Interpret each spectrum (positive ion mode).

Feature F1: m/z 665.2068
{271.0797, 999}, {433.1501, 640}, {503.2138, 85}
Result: Tentative formulas, best first: C25H38N4O15P+ (score 0.13, explains 87%). Observed at 49.4 min. Energy setting: 35.

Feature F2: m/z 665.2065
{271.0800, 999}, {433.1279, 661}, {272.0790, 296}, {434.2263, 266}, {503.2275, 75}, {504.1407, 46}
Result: Ion formula probably C31H37O16+. A better scan would help confirm this. Observed at 49.4 min. Energy setting: 35.

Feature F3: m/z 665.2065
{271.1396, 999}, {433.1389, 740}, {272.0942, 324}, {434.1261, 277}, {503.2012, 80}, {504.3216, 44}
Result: Ion formula probably C31H37O16+. A better scan would help confirm this. Observed at 49.4 min. Energy setting: 35.
Annotated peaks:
m/z 271.1396 C10H23O8+

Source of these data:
Listed for the study as a whole: Petroselinum crispum, blank sample
Acquired on: LTQ-FT (Thermo Fisher Scientific)
Sample metadata: cultivar: Paramount; organism: Petroselinum crispum; treatment: cultivation shelf grown; tissue: shoot
Study: LC-MS analysis of parsley
Accession: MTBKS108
